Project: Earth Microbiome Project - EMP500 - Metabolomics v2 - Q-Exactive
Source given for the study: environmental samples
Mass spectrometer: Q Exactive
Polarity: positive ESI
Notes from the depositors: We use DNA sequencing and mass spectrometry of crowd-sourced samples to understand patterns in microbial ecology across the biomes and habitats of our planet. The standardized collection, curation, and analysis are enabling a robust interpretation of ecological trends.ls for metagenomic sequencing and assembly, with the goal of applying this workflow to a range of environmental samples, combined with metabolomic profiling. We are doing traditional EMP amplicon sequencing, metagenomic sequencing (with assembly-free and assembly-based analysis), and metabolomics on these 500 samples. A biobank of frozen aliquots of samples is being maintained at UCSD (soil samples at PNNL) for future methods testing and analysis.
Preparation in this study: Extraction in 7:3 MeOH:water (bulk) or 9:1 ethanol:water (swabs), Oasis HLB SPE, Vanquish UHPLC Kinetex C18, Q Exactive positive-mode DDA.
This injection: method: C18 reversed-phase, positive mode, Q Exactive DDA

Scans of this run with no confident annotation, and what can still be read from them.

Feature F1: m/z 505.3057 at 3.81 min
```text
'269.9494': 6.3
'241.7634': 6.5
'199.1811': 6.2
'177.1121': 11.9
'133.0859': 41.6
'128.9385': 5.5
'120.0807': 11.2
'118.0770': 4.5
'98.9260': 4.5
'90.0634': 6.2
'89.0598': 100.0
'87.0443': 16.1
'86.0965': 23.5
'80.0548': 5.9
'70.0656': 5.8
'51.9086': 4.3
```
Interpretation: Fragments with one fitting formula: 133.0859 C6H13O3+, 120.0807 C8H10N+, 89.0598 C4H9O2+, 87.0443 C4H7O2+, 86.0965 C5H12N+, 70.0656 C4H8N+. Commonly read as 133.0859 (polyethylene glycol unit), 89.0598 (polyethylene glycol unit), 86.0965 (leucine or isoleucine immonium), though other structures fit.

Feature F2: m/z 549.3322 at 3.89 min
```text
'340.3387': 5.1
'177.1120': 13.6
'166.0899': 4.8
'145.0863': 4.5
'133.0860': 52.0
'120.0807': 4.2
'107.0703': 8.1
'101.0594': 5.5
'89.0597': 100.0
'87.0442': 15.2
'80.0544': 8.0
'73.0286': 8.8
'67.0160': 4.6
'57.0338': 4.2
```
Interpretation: Fragments with one fitting formula: 133.0860 C6H13O3+, 107.0703 C4H11O3+, 101.0594 C5H9O2+, 89.0597 C4H9O2+, 87.0442 C4H7O2+, 73.0286 C3H5O2+. Commonly read as 133.0860 (polyethylene glycol unit), 89.0597 (polyethylene glycol unit), though other structures fit.

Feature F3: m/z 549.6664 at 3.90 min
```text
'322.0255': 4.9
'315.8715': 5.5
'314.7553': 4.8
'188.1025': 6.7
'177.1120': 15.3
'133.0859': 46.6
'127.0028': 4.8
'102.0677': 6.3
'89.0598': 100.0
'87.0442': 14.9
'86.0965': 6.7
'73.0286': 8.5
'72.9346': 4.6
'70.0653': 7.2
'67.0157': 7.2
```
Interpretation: Fragments with one fitting formula: 133.0859 C6H13O3+, 89.0598 C4H9O2+, 87.0442 C4H7O2+, 86.0965 C5H12N+, 73.0286 C3H5O2+, 70.0653 C4H8N+. Commonly read as 133.0859 (polyethylene glycol unit), 89.0598 (polyethylene glycol unit), though other structures fit.

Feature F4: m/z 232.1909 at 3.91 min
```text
'232.1900': 12.2 [precursor]
'186.1359': 19.3
'171.1379': 48.0 [C10H19O2+ (loss of C2H7NO)]
'158.1046': 13.7
'157.1011': 4.7
'106.0863': 100.0 [C4H12NO2+]
'88.0758': 86.3 [C4H10NO+]
'70.0655': 13.0 [C4H8N+]
'57.0704': 10.7 [C4H9+]
```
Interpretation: Likely N,N-bis(2-hydroxyethyl)octanamide, CCCCCCCC(=O)N(CCO)CCO (C12H25NO3, [M+H]+). Class: Fatty Acyls.
Structure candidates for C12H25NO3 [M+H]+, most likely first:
  0.77 N,N-bis(2-hydroxyethyl)octanamide, CCCCCCCC(=O)N(CCO)CCO
  0.23 something else

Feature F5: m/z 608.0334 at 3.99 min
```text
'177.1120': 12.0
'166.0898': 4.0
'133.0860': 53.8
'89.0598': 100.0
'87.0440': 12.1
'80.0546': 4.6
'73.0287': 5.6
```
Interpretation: Fragments with one fitting formula: 133.0860 C6H13O3+, 89.0598 C4H9O2+, 87.0440 C4H7O2+, 73.0287 C3H5O2+. Commonly read as 133.0860 (polyethylene glycol unit), 89.0598 (polyethylene glycol unit), though other structures fit.

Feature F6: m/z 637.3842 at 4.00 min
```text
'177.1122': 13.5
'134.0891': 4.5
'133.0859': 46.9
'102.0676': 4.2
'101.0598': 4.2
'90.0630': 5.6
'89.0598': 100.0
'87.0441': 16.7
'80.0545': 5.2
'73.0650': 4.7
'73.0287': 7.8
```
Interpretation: Fragments with one fitting formula: 133.0859 C6H13O3+, 89.0598 C4H9O2+, 87.0441 C4H7O2+, 73.0287 C3H5O2+. Commonly read as 133.0859 (polyethylene glycol unit), 89.0598 (polyethylene glycol unit), though other structures fit.

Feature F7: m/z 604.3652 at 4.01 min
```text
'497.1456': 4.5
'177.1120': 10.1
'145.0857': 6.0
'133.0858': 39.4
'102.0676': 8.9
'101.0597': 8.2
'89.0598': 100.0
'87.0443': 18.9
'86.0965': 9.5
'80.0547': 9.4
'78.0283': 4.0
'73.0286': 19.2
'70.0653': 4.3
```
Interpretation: Fragments with one fitting formula: 145.0857 C7H13O3+, 133.0858 C6H13O3+, 101.0597 C5H9O2+, 89.0598 C4H9O2+, 87.0443 C4H7O2+, 86.0965 C5H12N+, 73.0286 C3H5O2+. Commonly read as 133.0858 (polyethylene glycol unit), 89.0598 (polyethylene glycol unit), though other structures fit. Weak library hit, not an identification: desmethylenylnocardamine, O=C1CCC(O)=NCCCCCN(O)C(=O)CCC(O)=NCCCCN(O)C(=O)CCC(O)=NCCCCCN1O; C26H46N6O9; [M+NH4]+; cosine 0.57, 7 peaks.

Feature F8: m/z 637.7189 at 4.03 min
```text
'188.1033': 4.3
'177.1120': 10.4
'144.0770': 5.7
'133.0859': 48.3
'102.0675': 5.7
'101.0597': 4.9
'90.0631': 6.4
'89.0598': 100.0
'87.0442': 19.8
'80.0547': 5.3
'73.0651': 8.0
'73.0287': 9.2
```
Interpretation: Fragments with one fitting formula: 144.0770 C5H10N3O2+, 133.0859 C6H13O3+, 89.0598 C4H9O2+, 87.0442 C4H7O2+, 73.0651 C4H9O+, 73.0287 C3H5O2+. Commonly read as 133.0859 (polyethylene glycol unit), 89.0598 (polyethylene glycol unit), though other structures fit.

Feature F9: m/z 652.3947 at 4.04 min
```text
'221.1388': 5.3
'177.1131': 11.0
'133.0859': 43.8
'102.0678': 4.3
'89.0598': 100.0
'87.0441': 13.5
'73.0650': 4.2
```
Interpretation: Fragments with one fitting formula: 133.0859 C6H13O3+, 89.0598 C4H9O2+, 87.0441 C4H7O2+. Commonly read as 133.0859 (polyethylene glycol unit), 89.0598 (polyethylene glycol unit), though other structures fit.

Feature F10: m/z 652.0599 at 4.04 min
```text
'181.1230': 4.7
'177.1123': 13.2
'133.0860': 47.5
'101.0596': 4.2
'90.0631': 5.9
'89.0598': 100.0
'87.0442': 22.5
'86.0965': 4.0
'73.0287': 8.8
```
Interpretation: Fragments with one fitting formula: 133.0860 C6H13O3+, 89.0598 C4H9O2+, 87.0442 C4H7O2+, 73.0287 C3H5O2+. Commonly read as 133.0860 (polyethylene glycol unit), 89.0598 (polyethylene glycol unit), though other structures fit.

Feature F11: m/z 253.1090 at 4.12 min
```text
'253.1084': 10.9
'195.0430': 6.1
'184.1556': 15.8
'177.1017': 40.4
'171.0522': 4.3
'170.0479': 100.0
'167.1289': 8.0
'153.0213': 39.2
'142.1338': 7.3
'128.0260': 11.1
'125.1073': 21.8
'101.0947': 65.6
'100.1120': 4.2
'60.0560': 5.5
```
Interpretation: Fragments with one fitting formula: 125.1073 C7H13N2+. Tentative formulas, best first: C14H13N4O+ 0.22.

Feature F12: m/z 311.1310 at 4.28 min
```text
'311.1301': 100.0 [precursor]
'293.2102': 21.9
'293.1187': 20.6
'275.1998': 11.2
'275.1096': 12.6 [C16H19O2S+ (loss of 2 H2O)]
'265.1255': 53.9 [C15H21O2S+ (loss of CH2O2)]
'245.1171': 28.5 [C15H17O3+ (loss of CH6OS)]
'227.1060': 27.7 [C15H15O2+ (loss of CH8O2S)]
'217.1224': 74.0 [C14H17O2+ (loss of C2H6O2S)]
'209.0972': 14.4
'199.1117': 36.7 [C14H15O+]
'191.1064': 21.5 [C12H15O2+]
'185.0962': 15.4 [C13H13O+]
'181.1010': 21.9 [C14H13+]
'173.0960': 31.0 [C12H13O+]
'171.1167': 40.3 [C13H15+]
'159.0810': 13.8 [C11H11O+]
'157.1014': 50.0 [C12H13+]
'145.1011': 27.2 [C11H13+]
'143.0856': 24.2 [C11H11+]
'135.1173': 14.5 [C10H15+]
'133.1011': 22.4 [C10H13+]
'131.0856': 53.1 [C10H11+]
'129.0695': 12.8 [C10H9+]
'121.1014': 15.4 [C9H13+]
'119.0857': 13.8 [C9H11+]
'111.0805': 14.6 [C7H11O+]
'109.1010': 13.1 [C8H13+]
'107.0855': 16.4 [C8H11+]
'105.0702': 13.2 [C8H9+]
'95.0856': 17.3 [C7H11+]
'93.0700': 16.1 [C7H9+]
'87.0262': 13.7 [C4H7S+]
'81.0701': 19.1 [C6H9+]
'67.0543': 11.1 [C5H7+]
'61.0111': 85.4 [C2H5S+]
```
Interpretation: Tentative composition C16H23O4S+.

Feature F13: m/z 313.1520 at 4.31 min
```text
'313.1523': 22.5 [precursor]
'299.1368': 47.7 [C15H20N2NaO3+ (loss of CH2)]
'281.1260': 100.0 [C15H18N2NaO2+ (loss of CH4O)]
'255.1357': 4.7 [C15H20NaO2+ (loss of CH2N2O)]
'120.0807': 6.9 [C8H10N+]
```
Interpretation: Tentative composition C16H22N2NaO3+.

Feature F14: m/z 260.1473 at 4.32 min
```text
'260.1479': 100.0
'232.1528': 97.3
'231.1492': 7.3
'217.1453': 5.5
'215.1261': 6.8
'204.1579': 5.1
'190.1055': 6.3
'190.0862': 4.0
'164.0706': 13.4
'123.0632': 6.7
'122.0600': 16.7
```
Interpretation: Tentative composition C15H19N2O2+. What was isolated is the M+1 isotope of that ion.

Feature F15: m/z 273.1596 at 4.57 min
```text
'273.1594': 100.0 [precursor]
'255.2106': 89.6
'255.1752': 7.0
'244.1201': 5.0
'243.1127': 20.8 [C14H15N2O2+ (loss of C2H6)]
'241.1329': 8.2 [C15H17N2O+ (loss of CH4O)]
'229.0972': 30.0 [C13H13N2O2+ (loss of C3H8)]
'226.1099': 7.8
'224.1068': 5.0 [C15H14NO+ (loss of CH7NO)]
'213.1638': 8.1
'199.1480': 11.2 [C15H19+ (loss of CH2N2O2)]
'187.1477': 6.5 [C14H19+ (loss of C2H2N2O2)]
'185.1324': 7.7 [C14H17+ (loss of C2H4N2O2)]
'175.1481': 11.9 [C13H19+ (loss of C3H2N2O2)]
'173.1324': 22.8 [C13H17+]
'171.1166': 6.8 [C13H15+]
'161.1324': 13.9 [C12H17+]
'159.1168': 32.8 [C12H15+]
'157.1012': 7.4 [C12H13+]
'149.1325': 6.9 [C11H17+]
'147.1167': 27.9 [C11H15+]
'145.1011': 23.9 [C11H13+]
'135.1167': 6.6 [C10H15+]
'135.0803': 4.8 [C9H11O+]
'133.1010': 14.1 [C10H13+]
'131.0854': 11.6 [C10H11+]
'121.1011': 10.5 [C9H13+]
'119.0854': 14.9 [C9H11+]
'109.1011': 13.8 [C8H13+]
'107.0854': 14.4 [C8H11+]
'105.0699': 14.7 [C8H9+]
'97.0648': 5.3 [C6H9O+]
'95.0855': 20.6 [C7H11+]
'93.0699': 9.5 [C7H9+]
'81.0700': 19.6 [C6H9+]
'67.0545': 5.9 [C5H7+]
```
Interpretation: The ion is C16H21N2O2+. This scan alone may not settle the call.

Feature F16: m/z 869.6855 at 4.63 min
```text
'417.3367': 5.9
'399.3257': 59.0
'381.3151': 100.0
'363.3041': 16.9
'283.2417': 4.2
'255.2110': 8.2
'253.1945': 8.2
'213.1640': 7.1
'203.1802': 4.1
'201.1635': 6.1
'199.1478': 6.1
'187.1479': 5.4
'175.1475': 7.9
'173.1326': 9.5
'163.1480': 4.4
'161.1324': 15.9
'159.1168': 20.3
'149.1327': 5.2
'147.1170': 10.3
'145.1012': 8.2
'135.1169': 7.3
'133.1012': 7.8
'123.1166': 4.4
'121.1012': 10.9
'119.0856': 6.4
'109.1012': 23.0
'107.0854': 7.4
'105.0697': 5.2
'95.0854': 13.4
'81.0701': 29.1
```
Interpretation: Fragments with one fitting formula: 173.1326 C13H17+, 161.1324 C12H17+, 159.1168 C12H15+, 149.1327 C11H17+, 147.1170 C11H15+, 145.1012 C11H13+, 135.1169 C10H15+, 133.1012 C10H13+, 121.1012 C9H13+, 119.0856 C9H11+, 109.1012 C8H13+, 107.0854 C8H11+, 105.0697 C8H9+, 95.0854 C7H11+, 81.0701 C6H9+.
